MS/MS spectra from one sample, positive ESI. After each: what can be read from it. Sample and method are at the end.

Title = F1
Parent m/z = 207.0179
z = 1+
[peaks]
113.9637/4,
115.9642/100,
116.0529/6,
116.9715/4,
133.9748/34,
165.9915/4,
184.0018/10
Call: Reads as inorganic or metal-containing ion. tR 8.4 min.

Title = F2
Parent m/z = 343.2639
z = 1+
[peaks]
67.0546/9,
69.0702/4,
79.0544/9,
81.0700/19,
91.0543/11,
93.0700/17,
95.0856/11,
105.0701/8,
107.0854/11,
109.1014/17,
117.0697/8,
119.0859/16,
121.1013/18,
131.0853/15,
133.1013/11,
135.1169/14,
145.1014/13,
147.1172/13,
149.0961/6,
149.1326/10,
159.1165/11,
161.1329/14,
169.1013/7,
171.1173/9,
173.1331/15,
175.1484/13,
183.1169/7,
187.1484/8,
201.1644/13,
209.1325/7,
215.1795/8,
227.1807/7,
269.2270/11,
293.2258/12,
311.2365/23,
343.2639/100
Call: A weak lead: FA 22:6 methyl ester, C23H34O2, [M+H]+. tR 8.4 min.
Peaks: 67.0546 C5H7+; 69.0702 C5H9+; 79.0544 C6H7+; 81.0700 C6H9+; 91.0543 C7H7+; 93.0700 C7H9+; 95.0856 C7H11+; 105.0701 C8H9+; 107.0854 C8H11+; 109.1014 C8H13+; 117.0697 C9H9+; 119.0859 C9H11+; 121.1013 C9H13+; 131.0853 C10H11+; 133.1013 C10H13+; 135.1169 C10H15+; 145.1014 C11H13+; 147.1172 C11H15+; 149.0961 C10H13O+; 149.1326 C11H17+; 159.1165 C12H15+; 161.1329 C12H17+; 169.1013 C13H13+; 171.1173 C13H15+; 173.1331 C13H17+; 175.1484 C13H19+; 183.1169 C14H15+; 187.1484 C14H19+; 201.1644 C15H21+; 215.1795 C16H23+; 227.1807 C17H23+; 269.2270 C20H29+; 293.2258 C22H29+; 311.2365 C22H31O+; 343.2639 C23H35O2+ (precursor)

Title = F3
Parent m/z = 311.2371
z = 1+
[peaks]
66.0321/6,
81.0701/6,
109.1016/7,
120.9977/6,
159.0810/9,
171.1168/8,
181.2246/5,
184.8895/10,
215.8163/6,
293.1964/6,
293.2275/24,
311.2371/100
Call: Ion formula probably C22H31O+. tR 8.5 min.
Peaks: 81.0701 C6H9+; 109.1016 C8H13+; 159.0810 C11H11O+; 171.1168 C13H15+; 293.2275 C22H29+; 311.2371 C22H31O+ (precursor)
Possible structures (probability): CC12CCC(O)CC1CCC1C2CCC23CC=CC(=O)C2CCC13 as [M+H-H2O]+ (0.16); CCC1C(C)CC2C3C=CC4=CC=CCC4(C)C3C(=O)CC12C as [M+H]+ (0.12); CC12CCC(O)CC1CCC1C2CCC23C=CC(=O)CC2CCC13 as [M+H-H2O]+ (0.08); something else (0.64)

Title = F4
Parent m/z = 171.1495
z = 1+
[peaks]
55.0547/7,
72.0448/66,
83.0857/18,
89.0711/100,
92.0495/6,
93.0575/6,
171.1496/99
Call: Ion C9H19N2O+, likely [M+H]+ of C9H18N2O; structure open. tR 8.5 min.
Peaks: 55.0547 C4H7+; 72.0448 C3H6NO+; 83.0857 C6H11+; 89.0711 C3H9N2O+; 92.0495 C6H6N+; 171.1496 C9H19N2O+ (precursor)
Possible structures for C9H18N2O [M+H]+ (probability): 3-Cyclohexyl-1,1-dimethylurea, CN(C)C(=O)NC1CCCCC1 (0.28); something else (0.72)

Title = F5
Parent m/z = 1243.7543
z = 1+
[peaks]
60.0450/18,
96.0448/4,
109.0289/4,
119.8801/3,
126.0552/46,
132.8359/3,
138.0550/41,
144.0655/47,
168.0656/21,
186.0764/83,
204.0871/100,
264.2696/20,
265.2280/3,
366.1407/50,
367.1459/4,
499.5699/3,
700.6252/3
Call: [M+H]+ of C60H110N2O24; a weak lead is iGb4Cer t18:0/16:1, CCCCCCC=CCCCCCCCC(=O)NC(COC1OC(CO)C(OC2OC(CO)C(O)C(OC3OC(CO)C(O)C(OC4OC(CO)C(O)C(O)C4NC(C)=O)C3O)C2O)C(O)C1O)C(O)C(O)CCCCCCCCCCCCCC or something close to it. Likely class: Sphingolipids. tR 8.6 min.
Peaks: 60.0450 C2H6NO+; 126.0552 C6H8NO2+; 138.0550 C7H8NO2+; 144.0655 C6H10NO3+; 168.0656 C8H10NO3+; 186.0764 C8H12NO4+; 204.0871 C8H14NO5+; 264.2696 C18H34N+; 366.1407 C14H24NO10+

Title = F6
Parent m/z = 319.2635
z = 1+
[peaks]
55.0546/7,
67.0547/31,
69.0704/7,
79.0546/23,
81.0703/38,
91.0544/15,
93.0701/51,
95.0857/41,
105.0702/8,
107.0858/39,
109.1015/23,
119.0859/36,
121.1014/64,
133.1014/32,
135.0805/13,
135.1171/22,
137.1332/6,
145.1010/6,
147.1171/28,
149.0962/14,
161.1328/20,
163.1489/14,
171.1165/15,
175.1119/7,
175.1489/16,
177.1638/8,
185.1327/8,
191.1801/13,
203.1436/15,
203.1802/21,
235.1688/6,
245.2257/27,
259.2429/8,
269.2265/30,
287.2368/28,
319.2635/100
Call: A weak lead: FA 20:3;O methyl ester, C21H36O3, [M+H-H2O]+. tR 8.6 min.
Peaks: 55.0546 C4H7+; 67.0547 C5H7+; 69.0704 C5H9+; 79.0546 C6H7+; 81.0703 C6H9+; 91.0544 C7H7+; 93.0701 C7H9+; 95.0857 C7H11+; 105.0702 C8H9+; 107.0858 C8H11+; 109.1015 C8H13+; 119.0859 C9H11+; 121.1014 C9H13+; 133.1014 C10H13+; 135.0805 C9H11O+; 135.1171 C10H15+; 137.1332 C10H17+; 145.1010 C11H13+; 147.1171 C11H15+; 149.0962 C10H13O+; 161.1328 C12H17+; 163.1489 C12H19+; 171.1165 C13H15+; 175.1119 C12H15O+; 175.1489 C13H19+; 177.1638 C13H21+; 191.1801 C14H23+; 203.1436 C14H19O+; 203.1802 C15H23+; 235.1688 C15H23O2+; 259.2429 C19H31+; 269.2265 C20H29+; 287.2368 C20H31O+; 319.2635 C21H35O2+ (precursor)

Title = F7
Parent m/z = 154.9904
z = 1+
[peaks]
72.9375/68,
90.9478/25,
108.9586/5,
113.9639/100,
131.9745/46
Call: Reads as inorganic or metal-containing ion. tR 8.6 min.

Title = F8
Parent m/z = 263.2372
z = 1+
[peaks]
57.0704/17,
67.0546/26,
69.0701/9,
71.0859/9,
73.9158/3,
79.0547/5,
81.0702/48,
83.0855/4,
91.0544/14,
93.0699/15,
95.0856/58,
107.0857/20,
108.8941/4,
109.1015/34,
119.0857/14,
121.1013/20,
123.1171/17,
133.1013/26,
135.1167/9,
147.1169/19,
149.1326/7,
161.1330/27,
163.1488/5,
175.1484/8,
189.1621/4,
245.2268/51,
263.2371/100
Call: Composition C18H31O+; not identified further. Likely class: Fatty Acyls. tR 8.7 min.
Peaks: 57.0704 C4H9+; 67.0546 C5H7+; 69.0701 C5H9+; 71.0859 C5H11+; 79.0547 C6H7+; 81.0702 C6H9+; 83.0855 C6H11+; 91.0544 C7H7+; 93.0699 C7H9+; 95.0856 C7H11+; 107.0857 C8H11+; 109.1015 C8H13+; 119.0857 C9H11+; 121.1013 C9H13+; 123.1171 C9H15+; 133.1013 C10H13+; 135.1167 C10H15+; 147.1169 C11H15+; 149.1326 C11H17+; 161.1330 C12H17+; 163.1488 C12H19+; 175.1484 C13H19+; 245.2268 C18H29+; 263.2371 C18H31O+ (precursor)

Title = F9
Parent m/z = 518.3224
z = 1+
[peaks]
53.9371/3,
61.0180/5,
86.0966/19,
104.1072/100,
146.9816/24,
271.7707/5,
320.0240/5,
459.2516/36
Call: Likely the lipid LPC 16:0 (C24H50NO7P, [M+Na]+). tR 8.7 min.
Peaks: 86.0966 C5H12N+; 104.1072 C5H14NO+; 146.9816 C2H5NaO4P+

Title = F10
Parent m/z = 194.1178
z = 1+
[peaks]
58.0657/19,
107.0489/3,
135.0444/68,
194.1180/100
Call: [M]+ of C11H16NO2; best candidate, uncertain: (4-carboxyphenyl)methyl-trimethylazanium, C[N+](C)(C)Cc1ccc(C(=O)O)cc1. tR 8.9 min.
Peaks: 58.0657 C3H8N+; 107.0489 C7H7O+; 135.0444 C8H7O2+; 194.1180 C11H16NO2+ (precursor)
Possible structures for C11H16NO2 [M]+ (probability): (4-carboxyphenyl)methyl-trimethylazanium, C[N+](C)(C)Cc1ccc(C(=O)O)cc1 (0.58); (3-carboxyphenyl)methyl-trimethylazanium, C[N+](C)(C)Cc1cccc(C(=O)O)c1 (0.06); something else (0.36)

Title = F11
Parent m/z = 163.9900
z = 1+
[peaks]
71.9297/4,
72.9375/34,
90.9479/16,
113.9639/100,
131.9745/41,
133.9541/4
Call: Reads as inorganic or metal-containing ion. tR 8.9 min.

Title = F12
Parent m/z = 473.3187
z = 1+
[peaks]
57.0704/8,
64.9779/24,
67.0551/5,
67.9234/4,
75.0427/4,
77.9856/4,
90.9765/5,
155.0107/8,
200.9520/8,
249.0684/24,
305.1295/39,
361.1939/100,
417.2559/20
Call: Ion C29H46O3P+, likely [M+H]+ of C29H45O3P; structure open. Likely class: Benzene and substituted derivatives. tR 8.9 min.
Peaks: 57.0704 C4H9+; 67.0551 C5H7+; 249.0684 C13H14O3P+; 305.1295 C17H22O3P+; 361.1939 C21H30O3P+; 417.2559 C25H38O3P+
Possible structures for C29H45O3P [M+H]+ (probability): CC(C)(C)c1ccc(OP(C)(=O)Oc2ccc(C(C)(C)C)cc2C(C)(C)C)c(C(C)(C)C)c1 (0.25); bis(2,4-ditert-butylphenyl) methyl phosphite, COP(Oc1ccc(C(C)(C)C)cc1C(C)(C)C)Oc1ccc(C(C)(C)C)cc1C(C)(C)C (0.14); Cc1cc(C(C)(C)C)c(OP(O)Oc2ccc(C(C)(C)C)cc2C(C)(C)C)c(C(C)(C)C)c1 (0.11); something else (0.50)

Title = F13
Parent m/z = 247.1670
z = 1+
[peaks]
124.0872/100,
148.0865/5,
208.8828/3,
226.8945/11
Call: Composition C12H19N6+; not identified further. A better scan would help confirm this. tR 8.9 min.
Peaks: 124.0872 C6H10N3+; 148.0865 C8H10N3+

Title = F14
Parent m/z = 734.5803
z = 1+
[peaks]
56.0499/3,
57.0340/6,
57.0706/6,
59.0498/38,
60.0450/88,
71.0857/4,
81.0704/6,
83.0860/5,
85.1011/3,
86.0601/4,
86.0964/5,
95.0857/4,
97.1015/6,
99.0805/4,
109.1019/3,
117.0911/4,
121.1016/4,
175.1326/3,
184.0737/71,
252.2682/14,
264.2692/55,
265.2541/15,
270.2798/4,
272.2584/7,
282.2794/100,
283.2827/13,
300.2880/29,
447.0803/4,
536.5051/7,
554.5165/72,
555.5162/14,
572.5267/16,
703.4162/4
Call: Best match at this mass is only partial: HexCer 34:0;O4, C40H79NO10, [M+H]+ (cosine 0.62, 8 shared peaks). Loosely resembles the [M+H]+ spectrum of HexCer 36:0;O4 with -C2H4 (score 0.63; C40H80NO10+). Tentative formulas, best first: C40H80NO10+ (score 0.22, explains 84%); C39H81N3O7P+ (score 0.14, explains 84%). Neutral losses: C6H10O5 to 572.5267, C6H12O6 to 554.5165. Low-mass fragments fit 97.1015 C7H13+, 86.0964 C5H12N+, 83.0860 C6H11+, 81.0704 C6H9+, 60.0450 C2H6NO+, 59.0498 C3H7O+, 57.0340 C3H5O+. tR 9.0 min.

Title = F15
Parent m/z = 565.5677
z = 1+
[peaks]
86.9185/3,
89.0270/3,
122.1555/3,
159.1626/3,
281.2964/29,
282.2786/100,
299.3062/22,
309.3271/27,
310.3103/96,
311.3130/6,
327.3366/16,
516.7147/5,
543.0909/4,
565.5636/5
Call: Likely N-[2-(hexadecanoylamino)ethyl]octadecanamide, CCCCCCCCCCCCCCCCCC(=O)NCCNC(=O)CCCCCCCCCCCCCCC or a close isomer (C36H72N2O2, [M+H]+). Likely class: Fatty Acyls. tR 9.1 min.
Peaks: 281.2964 C18H37N2+; 282.2786 C18H36NO+; 299.3062 C18H39N2O+; 309.3271 C20H41N2+; 310.3103 C20H40NO+; 327.3366 C20H43N2O+; 565.5636 C36H73N2O2+ (precursor)
Possible structures for C36H72N2O2 [M+H]+ (probability): N-[2-(hexadecanoylamino)ethyl]octadecanamide, CCCCCCCCCCCCCCCCCC(=O)NCCNC(=O)CCCCCCCCCCCCCCC (0.73); something else (0.27)

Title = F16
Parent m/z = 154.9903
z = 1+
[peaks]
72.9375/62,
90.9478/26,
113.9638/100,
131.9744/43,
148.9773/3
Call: Reads as inorganic or metal-containing ion. tR 9.1 min.

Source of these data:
Organism: Mus musculus
MS platform: Q Exactive
Study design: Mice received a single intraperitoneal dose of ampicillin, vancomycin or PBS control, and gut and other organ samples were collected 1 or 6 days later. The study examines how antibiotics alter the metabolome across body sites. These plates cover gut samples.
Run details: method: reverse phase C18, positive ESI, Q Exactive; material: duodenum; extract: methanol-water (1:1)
Project: ABX 3D Mouse Plates 1-16
